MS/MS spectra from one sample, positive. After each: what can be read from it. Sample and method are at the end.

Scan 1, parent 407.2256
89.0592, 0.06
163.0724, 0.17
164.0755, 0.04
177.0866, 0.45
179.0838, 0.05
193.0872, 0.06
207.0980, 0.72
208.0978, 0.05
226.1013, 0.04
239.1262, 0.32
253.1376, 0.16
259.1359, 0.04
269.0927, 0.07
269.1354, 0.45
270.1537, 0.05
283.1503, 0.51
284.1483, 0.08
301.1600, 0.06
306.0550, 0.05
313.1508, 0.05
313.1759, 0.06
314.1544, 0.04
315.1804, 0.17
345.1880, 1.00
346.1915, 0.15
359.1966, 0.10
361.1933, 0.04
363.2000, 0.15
Best ion formula, uncertain: C15H31N6O7+. Confidence 0.63. tR 3.6 min.
Chance of each structure for C15H30N6O7 [M+H]+: 26% COCOCN(COC)c1nc(N(CO)COC)nc(N(COC)COC)n1; 74% not listed
Annotated peaks: 345.1880 C13H25N6O5+; 315.1804 C14H25N3O5+•; 313.1508 C13H21N4O5+; 301.1600 C11H21N6O4+; 283.1503 C10H23N2O7+; 270.1537 C10H24NO7+; 269.1354 C9H21N2O7+; 208.0978 C11H14NO3+; 177.0866 C6H13N2O4+; 89.0592 C4H9O2+

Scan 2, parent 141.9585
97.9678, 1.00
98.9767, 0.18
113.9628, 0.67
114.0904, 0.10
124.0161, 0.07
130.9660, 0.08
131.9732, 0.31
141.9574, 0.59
Reads as inorganic or metal-containing ion. Confidence 0.80. tR 3.6 min.

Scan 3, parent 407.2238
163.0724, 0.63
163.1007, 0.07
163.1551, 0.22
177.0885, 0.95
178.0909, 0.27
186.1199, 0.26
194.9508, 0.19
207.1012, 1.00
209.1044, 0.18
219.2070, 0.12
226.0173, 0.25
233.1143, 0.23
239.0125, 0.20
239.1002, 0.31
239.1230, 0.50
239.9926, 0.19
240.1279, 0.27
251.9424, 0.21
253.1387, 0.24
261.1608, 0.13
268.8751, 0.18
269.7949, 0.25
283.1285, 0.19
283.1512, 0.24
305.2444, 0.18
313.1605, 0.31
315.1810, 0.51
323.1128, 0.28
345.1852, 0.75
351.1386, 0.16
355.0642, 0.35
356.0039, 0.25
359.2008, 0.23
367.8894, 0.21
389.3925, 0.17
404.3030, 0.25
Best ion formula, uncertain: C15H31N6O7+. This scan alone may not settle the call. tR 3.7 min.

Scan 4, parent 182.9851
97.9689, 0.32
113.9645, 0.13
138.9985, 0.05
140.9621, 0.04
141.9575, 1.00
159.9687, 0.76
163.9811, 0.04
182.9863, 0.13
Reads as inorganic or metal-containing ion. Confidence 0.80. tR 3.7 min.

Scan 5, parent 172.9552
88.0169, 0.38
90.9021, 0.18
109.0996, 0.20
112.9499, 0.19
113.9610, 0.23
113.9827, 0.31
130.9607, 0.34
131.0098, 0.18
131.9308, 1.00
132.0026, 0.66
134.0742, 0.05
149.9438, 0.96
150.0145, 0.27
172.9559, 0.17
Reads as inorganic or metal-containing ion. Confidence 0.80. tR 3.7 min.

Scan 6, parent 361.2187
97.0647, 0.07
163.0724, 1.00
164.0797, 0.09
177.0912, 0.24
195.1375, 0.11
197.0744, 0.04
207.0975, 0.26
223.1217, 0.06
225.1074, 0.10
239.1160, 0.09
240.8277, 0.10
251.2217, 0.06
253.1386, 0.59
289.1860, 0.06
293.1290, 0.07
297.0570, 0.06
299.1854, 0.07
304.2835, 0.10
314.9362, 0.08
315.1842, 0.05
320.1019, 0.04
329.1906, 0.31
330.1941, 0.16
Best ion formula, uncertain: C14H29N6O5+. Confidence 0.65. tR 3.7 min.
Chance of each structure for C14H28N6O5 [M+H]+: 10% COCN(COC)c1nc(N(C)CCO)nc(N(COC)COC)n1; 4% COCN(C)c1nc(N(CCO)COC)nc(N(COC)COC)n1; 3% COCN(C)c1nc(N(CCO)CCO)nc(N(CCO)COC)n1; 83% not listed
Annotated peaks: 329.1906 C13H25N6O4+; 289.1860 C12H25N4O4+; 207.0975 C7H15N2O5+; 163.0724 C6H7N6+; 97.0647 C6H9O+

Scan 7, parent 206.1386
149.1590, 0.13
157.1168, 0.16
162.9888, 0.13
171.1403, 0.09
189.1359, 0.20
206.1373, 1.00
C9H20NO4+; most likely C9H19NO4 as [M+H]+. No structure assigned. tR 3.7 min.

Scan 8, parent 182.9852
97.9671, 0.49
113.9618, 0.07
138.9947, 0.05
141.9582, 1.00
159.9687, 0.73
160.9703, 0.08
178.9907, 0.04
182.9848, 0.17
Reads as inorganic or metal-containing ion. Confidence 0.80. tR 3.7 min.

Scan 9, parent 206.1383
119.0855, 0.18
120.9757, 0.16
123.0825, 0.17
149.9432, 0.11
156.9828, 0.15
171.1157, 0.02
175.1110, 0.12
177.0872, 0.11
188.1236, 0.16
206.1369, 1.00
Best ion formula, uncertain: C9H20NO4+. tR 3.7 min.

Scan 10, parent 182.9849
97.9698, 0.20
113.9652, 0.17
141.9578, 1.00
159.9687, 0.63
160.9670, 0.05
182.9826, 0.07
Reads as inorganic or metal-containing ion. Confidence 0.80. tR 3.7 min.

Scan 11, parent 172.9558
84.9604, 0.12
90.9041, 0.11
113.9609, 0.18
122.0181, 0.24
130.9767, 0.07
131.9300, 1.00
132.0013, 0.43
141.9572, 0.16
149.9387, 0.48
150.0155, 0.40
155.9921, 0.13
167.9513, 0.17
Reads as inorganic or metal-containing ion. Confidence 0.80. tR 3.8 min.

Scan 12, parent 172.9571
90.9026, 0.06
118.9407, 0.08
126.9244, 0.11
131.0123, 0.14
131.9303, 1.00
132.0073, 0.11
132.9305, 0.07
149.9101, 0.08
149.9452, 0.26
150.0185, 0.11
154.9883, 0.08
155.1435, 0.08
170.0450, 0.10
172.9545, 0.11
Reads as inorganic or metal-containing ion. Confidence 0.80. tR 3.8 min.

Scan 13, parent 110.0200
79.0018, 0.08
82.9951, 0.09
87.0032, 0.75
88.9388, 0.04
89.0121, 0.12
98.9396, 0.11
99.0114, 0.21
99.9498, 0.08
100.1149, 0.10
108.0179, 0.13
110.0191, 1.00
Probably not a sample metabolite as such: magnesium adduct ion, MgC2H7O2Na+. This scan alone may not settle the call. Confidence 0.80. tR 3.8 min.

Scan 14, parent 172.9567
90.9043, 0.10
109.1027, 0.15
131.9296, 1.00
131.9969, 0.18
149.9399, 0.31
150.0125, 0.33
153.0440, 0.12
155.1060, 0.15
Reads as inorganic or metal-containing ion. Confidence 0.80. tR 3.8 min.

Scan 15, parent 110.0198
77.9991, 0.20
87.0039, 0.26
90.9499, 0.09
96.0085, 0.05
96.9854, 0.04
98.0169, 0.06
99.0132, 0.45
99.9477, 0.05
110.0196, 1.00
Probably not a sample metabolite as such: magnesium adduct ion, MgC2H7O2Na+. This scan alone may not settle the call. Confidence 0.80. tR 3.9 min.

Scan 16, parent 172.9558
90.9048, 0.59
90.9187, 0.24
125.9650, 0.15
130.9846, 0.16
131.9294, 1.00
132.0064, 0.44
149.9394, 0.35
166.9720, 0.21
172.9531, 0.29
Reads as inorganic or metal-containing ion. Confidence 0.80. tR 3.9 min.

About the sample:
Species: Homo sapiens
Mass spectrometer: maXis
Clinical group: severe dental caries
Dentition stage: Mixed
Method: C18 reverse phase, ESI positive, maXis
Material: saliva
Extract: methanol-water (4:1)
Dataset: Children Saliva
